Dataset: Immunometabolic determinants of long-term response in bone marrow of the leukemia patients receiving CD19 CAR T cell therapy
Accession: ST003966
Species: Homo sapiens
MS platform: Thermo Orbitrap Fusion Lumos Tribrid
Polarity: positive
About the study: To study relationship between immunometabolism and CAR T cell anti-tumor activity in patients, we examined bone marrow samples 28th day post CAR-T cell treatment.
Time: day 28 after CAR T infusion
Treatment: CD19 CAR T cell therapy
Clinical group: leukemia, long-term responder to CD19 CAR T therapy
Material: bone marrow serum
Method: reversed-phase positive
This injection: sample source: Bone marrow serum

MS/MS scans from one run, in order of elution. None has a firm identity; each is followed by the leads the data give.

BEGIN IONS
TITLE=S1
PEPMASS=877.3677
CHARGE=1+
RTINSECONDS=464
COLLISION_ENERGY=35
84.080 9 C5H10N+
86.096 7 C5H12N+
110.071 7 C5H8N3+
120.080 7 C8H10N+
127.035 11
129.102 6 C6H13N2O+
136.075 6 C8H10NO+
148.075 6 C9H10NO+
174.091 5
203.092 7 C10H11N4O+
278.109 7
344.145 11
370.160 7
546.230 8
614.293 17
683.325 21
701.336 100 C37H43F2N8O4+
END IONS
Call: [M+H]+ of C43H50F2N8O10; a weak lead is CCC(C(C)OC1OC(C(=O)O)C(O)C(O)C1O)n1ncn(-c2ccc(N3CCN(c4ccc(OCC5COC(Cn6cncn6)(c6ccc(F)cc6F)C5)cc4)CC3)cc2)c1=O or something close to it.
Possible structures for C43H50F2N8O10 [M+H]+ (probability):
36% CCC(C(C)OC1OC(C(=O)O)C(O)C(O)C1O)n1ncn(-c2ccc(N3CCN(c4ccc(OCC5COC(Cn6cncn6)(c6ccc(F)cc6F)C5)cc4)CC3)cc2)c1=O
7% CCC(C(C)O)n1ncn(-c2ccc(N3CCN(c4ccc(OCC5COC(Cn6c[n+](C7OC(C(=O)[O-])C(O)C(O)C7O)cn6)(c6ccc(F)cc6F)C5)cc4)CC3)cc2)c1=O
57% none of these

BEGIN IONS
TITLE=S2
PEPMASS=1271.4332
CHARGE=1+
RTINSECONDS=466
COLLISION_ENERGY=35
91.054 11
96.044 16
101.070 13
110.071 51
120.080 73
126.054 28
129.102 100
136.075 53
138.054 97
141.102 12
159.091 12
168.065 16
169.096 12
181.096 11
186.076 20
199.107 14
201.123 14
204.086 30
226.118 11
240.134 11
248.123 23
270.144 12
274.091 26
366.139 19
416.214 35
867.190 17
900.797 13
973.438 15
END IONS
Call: No confident formula. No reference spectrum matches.

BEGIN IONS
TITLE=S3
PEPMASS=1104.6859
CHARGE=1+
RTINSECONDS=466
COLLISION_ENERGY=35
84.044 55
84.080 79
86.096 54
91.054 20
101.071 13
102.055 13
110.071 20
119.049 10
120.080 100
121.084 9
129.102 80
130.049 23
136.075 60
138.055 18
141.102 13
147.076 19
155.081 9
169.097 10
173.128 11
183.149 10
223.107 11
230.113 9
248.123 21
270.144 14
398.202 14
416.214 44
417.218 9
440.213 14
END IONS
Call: No confident formula. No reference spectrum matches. The spectrum may be mixed.

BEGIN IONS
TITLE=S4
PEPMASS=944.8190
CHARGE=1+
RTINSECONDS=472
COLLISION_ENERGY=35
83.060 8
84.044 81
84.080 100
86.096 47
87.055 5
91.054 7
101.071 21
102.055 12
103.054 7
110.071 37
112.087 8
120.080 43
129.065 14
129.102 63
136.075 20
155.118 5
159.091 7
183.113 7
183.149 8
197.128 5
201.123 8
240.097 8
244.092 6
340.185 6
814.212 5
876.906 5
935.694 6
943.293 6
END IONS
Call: No confident formula. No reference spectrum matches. The spectrum may be mixed.

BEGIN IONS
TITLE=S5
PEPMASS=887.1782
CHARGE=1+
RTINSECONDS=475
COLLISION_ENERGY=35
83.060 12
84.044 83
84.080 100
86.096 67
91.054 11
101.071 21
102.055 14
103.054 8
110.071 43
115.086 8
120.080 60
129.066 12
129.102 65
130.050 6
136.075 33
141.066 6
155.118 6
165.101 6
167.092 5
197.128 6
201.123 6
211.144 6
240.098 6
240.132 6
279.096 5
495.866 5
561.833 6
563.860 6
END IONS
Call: No confident formula. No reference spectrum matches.

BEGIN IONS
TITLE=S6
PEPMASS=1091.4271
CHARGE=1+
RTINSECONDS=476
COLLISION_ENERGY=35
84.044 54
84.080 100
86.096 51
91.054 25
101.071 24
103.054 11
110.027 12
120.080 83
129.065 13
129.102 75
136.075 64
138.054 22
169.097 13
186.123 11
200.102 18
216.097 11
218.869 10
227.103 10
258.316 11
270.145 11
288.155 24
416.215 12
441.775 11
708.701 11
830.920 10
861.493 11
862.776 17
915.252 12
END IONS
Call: No confident formula. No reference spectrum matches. The spectrum may be mixed.

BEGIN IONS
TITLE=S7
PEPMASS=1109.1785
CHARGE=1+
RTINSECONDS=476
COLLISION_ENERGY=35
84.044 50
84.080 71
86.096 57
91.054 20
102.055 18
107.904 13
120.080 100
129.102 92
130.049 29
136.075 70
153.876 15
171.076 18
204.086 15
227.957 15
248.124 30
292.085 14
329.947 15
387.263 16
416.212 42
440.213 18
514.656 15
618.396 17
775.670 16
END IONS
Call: No confident formula. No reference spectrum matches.

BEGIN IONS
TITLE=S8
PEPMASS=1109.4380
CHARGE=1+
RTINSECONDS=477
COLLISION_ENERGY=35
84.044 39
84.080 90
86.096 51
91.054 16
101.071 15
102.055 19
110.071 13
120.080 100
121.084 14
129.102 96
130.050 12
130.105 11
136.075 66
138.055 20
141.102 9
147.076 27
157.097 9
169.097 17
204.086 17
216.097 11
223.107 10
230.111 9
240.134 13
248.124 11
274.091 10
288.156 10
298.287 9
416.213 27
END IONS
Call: No confident formula. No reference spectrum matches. The spectrum may be mixed.

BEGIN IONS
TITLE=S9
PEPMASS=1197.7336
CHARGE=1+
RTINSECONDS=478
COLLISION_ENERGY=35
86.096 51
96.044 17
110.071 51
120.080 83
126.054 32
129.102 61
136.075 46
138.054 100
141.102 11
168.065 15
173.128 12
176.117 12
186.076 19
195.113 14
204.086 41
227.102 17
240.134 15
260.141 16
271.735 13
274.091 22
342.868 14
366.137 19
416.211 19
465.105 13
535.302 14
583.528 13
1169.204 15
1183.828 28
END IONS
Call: No confident formula. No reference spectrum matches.

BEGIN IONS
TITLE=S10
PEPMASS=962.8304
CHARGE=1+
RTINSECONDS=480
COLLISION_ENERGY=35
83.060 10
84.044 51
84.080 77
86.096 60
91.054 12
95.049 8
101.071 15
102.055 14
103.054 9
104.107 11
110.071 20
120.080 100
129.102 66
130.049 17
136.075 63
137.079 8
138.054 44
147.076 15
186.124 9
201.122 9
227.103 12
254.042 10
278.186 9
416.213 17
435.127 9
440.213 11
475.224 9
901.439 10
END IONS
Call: No confident formula. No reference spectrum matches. The spectrum may be mixed.

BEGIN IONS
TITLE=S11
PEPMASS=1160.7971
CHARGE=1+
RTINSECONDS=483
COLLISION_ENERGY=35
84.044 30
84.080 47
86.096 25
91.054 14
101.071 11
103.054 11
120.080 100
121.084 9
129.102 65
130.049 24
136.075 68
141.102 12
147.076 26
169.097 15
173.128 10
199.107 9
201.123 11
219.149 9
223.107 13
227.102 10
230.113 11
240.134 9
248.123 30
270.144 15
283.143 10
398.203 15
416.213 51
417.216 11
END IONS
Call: No confident formula. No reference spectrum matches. The spectrum may be mixed.

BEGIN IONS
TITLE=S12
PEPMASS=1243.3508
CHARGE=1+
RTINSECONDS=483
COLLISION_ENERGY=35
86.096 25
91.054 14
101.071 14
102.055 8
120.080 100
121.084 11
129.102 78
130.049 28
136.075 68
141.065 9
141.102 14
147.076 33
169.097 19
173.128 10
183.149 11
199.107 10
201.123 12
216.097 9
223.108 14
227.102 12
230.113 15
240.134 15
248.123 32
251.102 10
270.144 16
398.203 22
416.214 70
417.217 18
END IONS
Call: No confident formula. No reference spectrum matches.

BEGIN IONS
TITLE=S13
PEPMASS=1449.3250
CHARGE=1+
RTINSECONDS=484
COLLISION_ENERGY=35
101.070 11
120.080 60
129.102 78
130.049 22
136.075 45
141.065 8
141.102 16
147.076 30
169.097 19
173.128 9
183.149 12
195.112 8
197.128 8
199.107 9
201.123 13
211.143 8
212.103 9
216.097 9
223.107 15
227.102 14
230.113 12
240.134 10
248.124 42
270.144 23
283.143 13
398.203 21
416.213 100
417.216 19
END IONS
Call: No confident formula. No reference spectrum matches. The spectrum may be mixed.

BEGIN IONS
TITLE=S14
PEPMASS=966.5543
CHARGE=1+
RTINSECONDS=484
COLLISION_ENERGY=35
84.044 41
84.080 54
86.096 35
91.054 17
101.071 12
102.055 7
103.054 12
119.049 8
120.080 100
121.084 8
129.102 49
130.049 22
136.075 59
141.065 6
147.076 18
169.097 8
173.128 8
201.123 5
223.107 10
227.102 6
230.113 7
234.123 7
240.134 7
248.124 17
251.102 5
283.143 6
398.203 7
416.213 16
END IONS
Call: No confident formula. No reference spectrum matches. The spectrum may be mixed.

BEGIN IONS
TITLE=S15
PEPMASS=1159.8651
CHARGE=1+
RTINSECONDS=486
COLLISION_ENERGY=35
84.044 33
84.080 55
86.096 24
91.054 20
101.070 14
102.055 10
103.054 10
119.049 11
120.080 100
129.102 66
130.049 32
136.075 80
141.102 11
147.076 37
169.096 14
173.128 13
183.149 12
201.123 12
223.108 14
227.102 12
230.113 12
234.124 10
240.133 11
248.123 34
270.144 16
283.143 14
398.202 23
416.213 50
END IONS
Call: No confident formula. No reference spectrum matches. The spectrum may be mixed.
